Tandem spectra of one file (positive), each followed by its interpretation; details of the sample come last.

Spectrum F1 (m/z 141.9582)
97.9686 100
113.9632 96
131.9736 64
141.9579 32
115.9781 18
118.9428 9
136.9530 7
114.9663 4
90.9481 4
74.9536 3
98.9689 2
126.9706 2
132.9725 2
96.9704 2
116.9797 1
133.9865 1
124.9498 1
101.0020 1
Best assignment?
Reads as inorganic or metal-containing ion. Confidence 0.80. Retention 14.9 min.

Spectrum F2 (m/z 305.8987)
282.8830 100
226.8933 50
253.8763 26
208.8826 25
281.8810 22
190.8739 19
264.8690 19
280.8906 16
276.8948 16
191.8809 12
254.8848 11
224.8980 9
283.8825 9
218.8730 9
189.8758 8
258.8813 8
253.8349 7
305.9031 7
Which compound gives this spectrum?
Reads as inorganic or metal-containing ion. This scan alone may not settle the call. Confidence 0.78. Retention 14.9 min.

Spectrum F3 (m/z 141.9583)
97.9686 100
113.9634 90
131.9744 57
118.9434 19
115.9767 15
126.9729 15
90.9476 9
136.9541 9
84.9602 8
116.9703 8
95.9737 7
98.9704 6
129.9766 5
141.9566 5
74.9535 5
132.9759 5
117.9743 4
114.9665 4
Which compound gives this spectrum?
Reads as inorganic or metal-containing ion. Confidence 0.80. Retention 15.0 min.

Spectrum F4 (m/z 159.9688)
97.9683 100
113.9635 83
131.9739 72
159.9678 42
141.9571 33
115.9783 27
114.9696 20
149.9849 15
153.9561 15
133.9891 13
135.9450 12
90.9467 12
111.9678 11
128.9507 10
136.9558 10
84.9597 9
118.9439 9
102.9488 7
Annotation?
Reads as inorganic or metal-containing ion. Confidence 0.80. Retention 15.0 min.

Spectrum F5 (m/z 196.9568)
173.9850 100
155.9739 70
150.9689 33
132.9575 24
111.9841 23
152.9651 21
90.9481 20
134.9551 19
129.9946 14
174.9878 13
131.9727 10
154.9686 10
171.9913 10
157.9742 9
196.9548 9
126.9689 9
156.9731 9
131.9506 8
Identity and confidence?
Reads as inorganic or metal-containing ion. Confidence 0.80. Retention 15.0 min.

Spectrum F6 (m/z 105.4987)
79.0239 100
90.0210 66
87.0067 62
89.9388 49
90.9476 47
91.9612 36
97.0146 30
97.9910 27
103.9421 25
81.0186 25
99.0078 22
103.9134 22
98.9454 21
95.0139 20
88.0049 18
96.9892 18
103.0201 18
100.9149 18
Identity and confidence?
Unassigned. Retention 15.0 min.

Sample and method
Species: Mus musculus
Mass spectrometer: maXis
Study: CalTech murine model autism study
